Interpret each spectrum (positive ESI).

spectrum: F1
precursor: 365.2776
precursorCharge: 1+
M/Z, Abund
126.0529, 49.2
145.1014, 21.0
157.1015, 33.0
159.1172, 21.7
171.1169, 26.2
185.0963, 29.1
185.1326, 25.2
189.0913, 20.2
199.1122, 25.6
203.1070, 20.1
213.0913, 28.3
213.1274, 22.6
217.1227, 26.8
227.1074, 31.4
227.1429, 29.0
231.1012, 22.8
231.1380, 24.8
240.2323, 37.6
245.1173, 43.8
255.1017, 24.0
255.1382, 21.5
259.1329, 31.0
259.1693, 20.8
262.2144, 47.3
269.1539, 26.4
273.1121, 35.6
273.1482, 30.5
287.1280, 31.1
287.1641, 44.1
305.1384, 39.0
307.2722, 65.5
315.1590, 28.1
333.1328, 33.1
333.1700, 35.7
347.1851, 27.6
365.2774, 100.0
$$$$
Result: Tentatively Lauramidopropyl betaine, CCCCCCCCCCCC(=O)NCCC[N+](C)(C)CC(=O)[O-] or a related isomer (C19H38N2O3, [M+Na]+). Some main peaks are unassigned, so the spectrum may be mixed. It comes off at 8.6 min.

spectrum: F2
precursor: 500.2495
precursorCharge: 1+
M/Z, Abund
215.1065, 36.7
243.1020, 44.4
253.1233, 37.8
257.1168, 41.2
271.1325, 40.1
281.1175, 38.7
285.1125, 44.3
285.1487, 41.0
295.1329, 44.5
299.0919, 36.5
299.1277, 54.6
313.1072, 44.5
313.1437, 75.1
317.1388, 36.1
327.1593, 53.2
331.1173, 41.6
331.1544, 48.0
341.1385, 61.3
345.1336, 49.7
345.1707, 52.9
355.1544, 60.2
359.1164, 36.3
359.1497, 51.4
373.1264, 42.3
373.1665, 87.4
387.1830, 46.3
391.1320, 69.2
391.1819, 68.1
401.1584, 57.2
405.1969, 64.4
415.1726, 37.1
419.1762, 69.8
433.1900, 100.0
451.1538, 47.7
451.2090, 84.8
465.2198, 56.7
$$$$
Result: Ion formula probably C24H38NO10+. This ion alone may not settle the call. Some main peaks are unassigned, so the spectrum may be mixed. It comes off at 8.6 min.

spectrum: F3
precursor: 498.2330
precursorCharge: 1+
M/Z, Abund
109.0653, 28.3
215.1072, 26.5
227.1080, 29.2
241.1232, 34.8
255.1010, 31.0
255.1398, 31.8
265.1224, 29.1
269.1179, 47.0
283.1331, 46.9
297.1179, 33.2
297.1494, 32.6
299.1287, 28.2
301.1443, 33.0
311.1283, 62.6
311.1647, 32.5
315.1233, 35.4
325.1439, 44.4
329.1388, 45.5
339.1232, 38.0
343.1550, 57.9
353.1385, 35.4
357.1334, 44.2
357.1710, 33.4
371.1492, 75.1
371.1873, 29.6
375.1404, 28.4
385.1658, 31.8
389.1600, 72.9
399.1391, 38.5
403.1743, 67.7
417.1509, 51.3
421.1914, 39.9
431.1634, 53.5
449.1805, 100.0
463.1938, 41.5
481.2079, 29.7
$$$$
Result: C24H36NO10+; most likely C24H32O10 as [M+NH4]+. No structure assigned. Confidence 0.85. It comes off at 8.6 min.
Annotated peaks: 481.2079 C24H33O10+ (loss of NH3); 449.1805 C23H29O9+ (loss of CH7NO); 389.1600 C21H25O7+; 385.1658 C22H25O6+; 371.1873 C22H27O5+; 371.1492 C21H23O6+; 357.1710 C21H25O5+; 353.1385 C21H21O5+; 301.1443 C18H21O4+; 297.1179 C11H21O9+; 269.1179 C17H17O3+; 265.1224 C18H17O2+; 241.1232 C16H17O2+; 227.1080 C15H15O2+; 215.1072 C14H15O2+; 109.0653 C7H9O+

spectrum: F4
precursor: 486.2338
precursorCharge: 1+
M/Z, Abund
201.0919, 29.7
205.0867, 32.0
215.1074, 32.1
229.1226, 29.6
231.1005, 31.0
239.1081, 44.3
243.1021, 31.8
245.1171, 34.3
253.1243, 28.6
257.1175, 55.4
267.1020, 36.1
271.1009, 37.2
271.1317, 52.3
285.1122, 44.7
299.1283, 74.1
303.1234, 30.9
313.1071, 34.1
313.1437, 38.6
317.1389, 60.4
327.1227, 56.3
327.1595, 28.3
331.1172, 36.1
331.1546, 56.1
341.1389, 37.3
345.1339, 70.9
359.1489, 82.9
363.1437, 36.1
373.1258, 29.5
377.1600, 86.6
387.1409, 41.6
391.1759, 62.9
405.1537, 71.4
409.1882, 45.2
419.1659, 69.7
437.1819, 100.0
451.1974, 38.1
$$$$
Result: C23H36NO10+; most likely C23H32O10 as [M+NH4]+. No structure assigned. It comes off at 8.7 min.

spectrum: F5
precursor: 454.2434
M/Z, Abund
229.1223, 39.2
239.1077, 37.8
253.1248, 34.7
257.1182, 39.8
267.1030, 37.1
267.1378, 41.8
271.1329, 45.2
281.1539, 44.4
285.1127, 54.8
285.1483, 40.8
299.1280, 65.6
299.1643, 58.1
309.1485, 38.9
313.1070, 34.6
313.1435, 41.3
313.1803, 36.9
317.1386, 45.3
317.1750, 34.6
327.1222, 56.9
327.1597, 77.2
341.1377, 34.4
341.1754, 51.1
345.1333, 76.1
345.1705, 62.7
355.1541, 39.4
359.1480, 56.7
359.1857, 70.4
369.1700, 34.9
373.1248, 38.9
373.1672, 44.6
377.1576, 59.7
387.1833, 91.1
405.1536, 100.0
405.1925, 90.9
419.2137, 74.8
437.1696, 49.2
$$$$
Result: C23H36NO8+; most likely C23H32O8 as [M+NH4]+. No structure assigned. Some main peaks are unassigned, so the spectrum may be mixed. It comes off at 8.7 min.

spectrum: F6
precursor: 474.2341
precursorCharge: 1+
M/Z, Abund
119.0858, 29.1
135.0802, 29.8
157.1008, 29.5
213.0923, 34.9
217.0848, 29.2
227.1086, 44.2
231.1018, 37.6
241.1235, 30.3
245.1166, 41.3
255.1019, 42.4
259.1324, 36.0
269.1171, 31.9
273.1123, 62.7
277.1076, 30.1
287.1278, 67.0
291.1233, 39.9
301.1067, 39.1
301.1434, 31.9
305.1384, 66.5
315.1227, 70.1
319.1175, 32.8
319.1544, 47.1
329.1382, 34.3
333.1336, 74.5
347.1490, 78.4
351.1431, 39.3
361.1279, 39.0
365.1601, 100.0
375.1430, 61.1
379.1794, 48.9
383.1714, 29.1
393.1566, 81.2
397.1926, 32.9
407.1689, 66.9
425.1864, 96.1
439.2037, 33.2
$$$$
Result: Ion formula probably C22H36NO10+. This ion alone may not settle the call. It comes off at 8.8 min.

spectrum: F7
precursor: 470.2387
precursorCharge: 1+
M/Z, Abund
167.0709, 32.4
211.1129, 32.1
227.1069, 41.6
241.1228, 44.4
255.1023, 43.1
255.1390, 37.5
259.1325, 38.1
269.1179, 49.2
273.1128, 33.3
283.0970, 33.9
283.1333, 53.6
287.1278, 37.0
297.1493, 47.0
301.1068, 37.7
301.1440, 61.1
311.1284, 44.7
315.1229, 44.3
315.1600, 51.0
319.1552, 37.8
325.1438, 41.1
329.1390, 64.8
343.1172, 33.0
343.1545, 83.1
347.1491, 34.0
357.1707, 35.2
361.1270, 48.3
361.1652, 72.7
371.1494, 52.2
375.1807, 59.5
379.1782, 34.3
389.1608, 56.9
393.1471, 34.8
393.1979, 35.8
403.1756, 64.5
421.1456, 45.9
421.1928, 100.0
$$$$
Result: Composition C23H36NO9+; not identified further. It comes off at 8.8 min.

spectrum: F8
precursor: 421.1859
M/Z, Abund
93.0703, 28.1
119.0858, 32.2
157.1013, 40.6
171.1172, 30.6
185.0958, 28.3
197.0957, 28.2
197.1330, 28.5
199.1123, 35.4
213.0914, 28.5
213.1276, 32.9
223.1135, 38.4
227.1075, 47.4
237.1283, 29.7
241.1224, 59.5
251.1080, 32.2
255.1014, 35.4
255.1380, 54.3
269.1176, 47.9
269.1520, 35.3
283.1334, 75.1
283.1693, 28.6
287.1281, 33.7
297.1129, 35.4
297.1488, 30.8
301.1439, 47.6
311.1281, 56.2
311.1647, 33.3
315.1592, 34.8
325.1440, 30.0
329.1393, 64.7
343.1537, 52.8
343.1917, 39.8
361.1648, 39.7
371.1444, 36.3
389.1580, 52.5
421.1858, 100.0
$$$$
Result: C22H29O8+; most likely C22H28O8 as [M+H]+. No structure assigned. Confidence 0.89. It comes off at 8.8 min.
Annotated peaks: 421.1858 C22H29O8+ (precursor); 361.1648 C20H25O6+ (loss of C2H4O2); 343.1917 C21H27O4+ (loss of CH2O4); 343.1537 C20H23O5+ (loss of C2H6O3); 329.1393 C19H21O5+ (loss of C3H8O3); 325.1440 C20H21O4+ (loss of C2H8O4); 315.1592 C19H23O4+; 311.1647 C20H23O3+; 311.1281 C19H19O4+; 301.1439 C18H21O4+; 297.1488 C19H21O3+; 287.1281 C17H19O4+; 283.1693 C19H23O2+; 283.1334 C18H19O3+; 269.1176 C17H17O3+; 255.1380 C17H19O2+; 255.1014 C16H15O3+; 241.1224 C16H17O2+; 237.1283 C17H17O+; 227.1075 C15H15O2+; 213.1276 C15H17O+; 213.0914 C14H13O2+; 199.1123 C14H15O+; 197.1330 C15H17+; 197.0957 C14H13O+; 185.0958 C13H13O+; 171.1172 C13H15+; 157.1013 C12H13+; 119.0858 C9H11+; 93.0703 C7H9+

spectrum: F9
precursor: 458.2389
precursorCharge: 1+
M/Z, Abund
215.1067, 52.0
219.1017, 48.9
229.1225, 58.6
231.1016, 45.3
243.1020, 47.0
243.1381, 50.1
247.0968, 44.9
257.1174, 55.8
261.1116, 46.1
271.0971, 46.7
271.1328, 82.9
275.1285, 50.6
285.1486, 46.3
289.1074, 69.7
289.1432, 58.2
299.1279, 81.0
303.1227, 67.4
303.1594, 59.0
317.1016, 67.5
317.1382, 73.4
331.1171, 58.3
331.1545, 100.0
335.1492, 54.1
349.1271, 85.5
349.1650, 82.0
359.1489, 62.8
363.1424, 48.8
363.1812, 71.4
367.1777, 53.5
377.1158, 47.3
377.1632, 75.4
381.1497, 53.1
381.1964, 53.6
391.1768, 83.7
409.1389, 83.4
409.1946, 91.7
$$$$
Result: Likely calcium adduct ion: CaC17H39N4O6Na+. Confidence 0.77. It comes off at 8.9 min.

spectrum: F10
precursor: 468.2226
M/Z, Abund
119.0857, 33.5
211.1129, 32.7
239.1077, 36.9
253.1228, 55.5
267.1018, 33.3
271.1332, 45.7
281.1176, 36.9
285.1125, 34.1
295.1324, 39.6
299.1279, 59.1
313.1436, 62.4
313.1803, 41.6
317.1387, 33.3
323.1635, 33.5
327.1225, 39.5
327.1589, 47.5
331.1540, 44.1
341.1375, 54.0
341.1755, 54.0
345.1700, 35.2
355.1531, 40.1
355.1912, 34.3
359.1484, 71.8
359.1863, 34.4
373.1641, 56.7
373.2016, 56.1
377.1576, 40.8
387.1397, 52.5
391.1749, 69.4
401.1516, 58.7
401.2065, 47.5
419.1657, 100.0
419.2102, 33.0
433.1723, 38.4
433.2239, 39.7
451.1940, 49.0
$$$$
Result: Composition C23H34NO9+; not identified further. It comes off at 9.0 min.

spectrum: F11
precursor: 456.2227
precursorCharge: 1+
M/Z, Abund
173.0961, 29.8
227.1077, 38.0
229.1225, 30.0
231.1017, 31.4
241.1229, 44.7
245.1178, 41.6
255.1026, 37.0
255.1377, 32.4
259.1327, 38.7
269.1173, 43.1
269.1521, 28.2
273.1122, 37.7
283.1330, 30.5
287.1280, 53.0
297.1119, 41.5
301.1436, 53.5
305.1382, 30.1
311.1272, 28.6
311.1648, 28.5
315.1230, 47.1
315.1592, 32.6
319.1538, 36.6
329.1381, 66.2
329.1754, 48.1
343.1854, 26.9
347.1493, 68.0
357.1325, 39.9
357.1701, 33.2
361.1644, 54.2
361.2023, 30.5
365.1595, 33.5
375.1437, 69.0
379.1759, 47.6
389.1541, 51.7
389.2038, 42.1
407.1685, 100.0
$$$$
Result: Composition C22H34NO9+; not identified further. Confidence 1.00. It comes off at 9.0 min.
Annotated peaks: 379.1759 C20H27O7+ (loss of C2H7NO2); 375.1437 C20H23O7+ (loss of C2H11NO2); 365.1595 C19H25O7+ (loss of C3H9NO2); 361.2023 C21H29O5+ (loss of CH5NO4); 361.1644 C20H25O6+ (loss of C2H9NO3); 357.1701 C21H25O5+ (loss of CH9NO4); 347.1493 C19H23O6+; 329.1754 C20H25O4+; 329.1381 C19H21O5+; 319.1538 C18H23O5+; 315.1592 C19H23O4+; 311.1648 C20H23O3+; 305.1382 C17H21O5+; 259.1327 C16H19O3+; 245.1178 C15H17O3+; 241.1229 C16H17O2+; 231.1017 C14H15O3+; 229.1225 C15H17O2+; 227.1077 C15H15O2+; 173.0961 C12H13O+

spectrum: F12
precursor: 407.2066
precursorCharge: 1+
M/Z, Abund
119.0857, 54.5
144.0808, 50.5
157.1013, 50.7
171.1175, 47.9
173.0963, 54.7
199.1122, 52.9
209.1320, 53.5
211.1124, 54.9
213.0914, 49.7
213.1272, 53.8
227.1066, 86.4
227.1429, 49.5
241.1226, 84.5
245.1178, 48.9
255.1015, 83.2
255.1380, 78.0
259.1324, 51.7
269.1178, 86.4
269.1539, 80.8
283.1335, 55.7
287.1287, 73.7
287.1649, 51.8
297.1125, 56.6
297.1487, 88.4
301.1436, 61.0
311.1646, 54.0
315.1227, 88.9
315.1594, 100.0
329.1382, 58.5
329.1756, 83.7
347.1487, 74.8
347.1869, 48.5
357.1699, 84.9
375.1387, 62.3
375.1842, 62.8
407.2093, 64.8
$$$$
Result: C22H31O7+; most likely C22H30O7 as [M+H]+. No structure assigned. Confidence 0.88. It comes off at 9.0 min.
Annotated peaks: 407.2093 C22H31O7+ (precursor); 357.1699 C21H25O5+ (loss of CH6O2); 347.1869 C20H27O5+ (loss of C2H4O2); 347.1487 C19H23O6+ (loss of C3H8O); 329.1756 C20H25O4+ (loss of C2H6O3); 329.1382 C19H21O5+ (loss of C3H10O2); 315.1594 C19H23O4+ (loss of C3H8O3); 311.1646 C20H23O3+ (loss of C2H8O4); 301.1436 C18H21O4+; 297.1487 C19H21O3+; 287.1649 C18H23O3+; 287.1287 C17H19O4+; 269.1539 C18H21O2+; 255.1380 C17H19O2+; 245.1178 C15H17O3+; 241.1226 C16H17O2+; 227.1429 C16H19O+; 227.1066 C15H15O2+; 213.1272 C15H17O+; 213.0914 C14H13O2+; 211.1124 C15H15O+; 199.1122 C14H15O+; 173.0963 C12H13O+; 171.1175 C13H15+; 157.1013 C12H13+; 119.0857 C9H11+

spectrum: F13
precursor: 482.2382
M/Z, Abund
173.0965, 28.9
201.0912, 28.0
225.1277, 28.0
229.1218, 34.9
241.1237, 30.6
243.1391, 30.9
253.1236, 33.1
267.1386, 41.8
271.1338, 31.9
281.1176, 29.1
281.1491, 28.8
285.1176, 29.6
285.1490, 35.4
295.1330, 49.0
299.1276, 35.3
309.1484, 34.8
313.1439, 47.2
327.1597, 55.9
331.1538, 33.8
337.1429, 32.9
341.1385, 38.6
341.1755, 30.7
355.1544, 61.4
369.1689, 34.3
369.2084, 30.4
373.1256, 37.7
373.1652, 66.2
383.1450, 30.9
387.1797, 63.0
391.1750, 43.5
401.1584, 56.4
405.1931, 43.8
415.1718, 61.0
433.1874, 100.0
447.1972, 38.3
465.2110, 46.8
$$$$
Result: C24H36NO9+; most likely C24H32O9 as [M+NH4]+. No structure assigned. It comes off at 9.1 min.

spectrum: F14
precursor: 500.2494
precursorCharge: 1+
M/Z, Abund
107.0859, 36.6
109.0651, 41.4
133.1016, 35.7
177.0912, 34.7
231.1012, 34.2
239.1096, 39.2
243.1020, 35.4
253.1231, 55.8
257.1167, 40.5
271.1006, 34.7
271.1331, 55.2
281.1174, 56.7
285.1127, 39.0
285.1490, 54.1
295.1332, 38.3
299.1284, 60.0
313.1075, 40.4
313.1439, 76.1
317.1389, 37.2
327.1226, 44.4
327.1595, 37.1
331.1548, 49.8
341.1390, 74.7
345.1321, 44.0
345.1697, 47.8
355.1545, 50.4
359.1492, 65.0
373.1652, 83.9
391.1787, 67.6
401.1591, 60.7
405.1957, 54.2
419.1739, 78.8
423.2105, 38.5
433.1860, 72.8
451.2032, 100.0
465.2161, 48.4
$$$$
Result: Ion formula probably C24H38NO10+. It comes off at 9.1 min.

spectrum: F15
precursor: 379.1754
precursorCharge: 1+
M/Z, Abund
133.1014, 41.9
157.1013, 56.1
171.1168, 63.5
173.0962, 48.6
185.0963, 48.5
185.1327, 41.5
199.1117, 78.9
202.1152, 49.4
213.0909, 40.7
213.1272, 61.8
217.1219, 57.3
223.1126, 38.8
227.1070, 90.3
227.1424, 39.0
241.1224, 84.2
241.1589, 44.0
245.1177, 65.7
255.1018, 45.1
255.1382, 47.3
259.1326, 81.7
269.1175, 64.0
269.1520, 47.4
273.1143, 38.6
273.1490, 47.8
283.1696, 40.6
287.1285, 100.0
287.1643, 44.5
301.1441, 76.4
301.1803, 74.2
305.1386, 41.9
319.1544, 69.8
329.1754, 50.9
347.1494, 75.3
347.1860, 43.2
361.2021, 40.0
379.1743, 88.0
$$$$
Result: C20H27O7+; most likely C20H26O7 as [M+H]+. No structure assigned. Confidence 0.73. It comes off at 9.2 min.
Annotated peaks: 379.1743 C20H27O7+ (precursor); 347.1494 C19H23O6+ (loss of CH4O); 319.1544 C18H23O5+ (loss of C2H4O2); 305.1386 C17H21O5+ (loss of C3H6O2); 301.1803 C19H25O3+ (loss of CH2O4); 301.1441 C18H21O4+ (loss of C2H6O3); 287.1643 C18H23O3+ (loss of C2H4O4); 287.1285 C17H19O4+ (loss of C3H8O3); 283.1696 C19H23O2+ (loss of CH4O5); 273.1490 C17H21O3+; 269.1175 C17H17O3+; 259.1326 C16H19O3+; 255.1382 C17H19O2+; 245.1177 C15H17O3+; 241.1589 C17H21O+; 241.1224 C16H17O2+; 227.1070 C15H15O2+; 217.1219 C14H17O2+; 213.1272 C15H17O+; 213.0909 C14H13O2+; 199.1117 C14H15O+; 185.1327 C14H17+; 185.0963 C13H13O+; 173.0962 C12H13O+; 171.1168 C13H15+; 157.1013 C12H13+; 133.1014 C10H13+

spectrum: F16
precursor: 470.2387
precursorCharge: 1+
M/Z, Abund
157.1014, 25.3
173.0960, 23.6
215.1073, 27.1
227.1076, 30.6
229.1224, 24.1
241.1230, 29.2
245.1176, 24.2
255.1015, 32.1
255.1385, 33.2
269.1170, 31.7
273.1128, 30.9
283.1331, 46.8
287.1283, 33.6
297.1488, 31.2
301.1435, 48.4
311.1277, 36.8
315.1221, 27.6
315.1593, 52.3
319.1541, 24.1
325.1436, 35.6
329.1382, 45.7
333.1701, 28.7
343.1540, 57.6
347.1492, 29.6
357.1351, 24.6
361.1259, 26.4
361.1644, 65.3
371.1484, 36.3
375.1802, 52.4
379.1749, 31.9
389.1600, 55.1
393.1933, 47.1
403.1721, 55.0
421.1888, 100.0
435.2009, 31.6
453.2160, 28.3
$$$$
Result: C23H36NO9+; most likely C23H32O9 as [M+NH4]+. No structure assigned. It comes off at 9.2 min.

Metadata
Source given for the study: environmental samples
MS platform: Q Exactive
Preparation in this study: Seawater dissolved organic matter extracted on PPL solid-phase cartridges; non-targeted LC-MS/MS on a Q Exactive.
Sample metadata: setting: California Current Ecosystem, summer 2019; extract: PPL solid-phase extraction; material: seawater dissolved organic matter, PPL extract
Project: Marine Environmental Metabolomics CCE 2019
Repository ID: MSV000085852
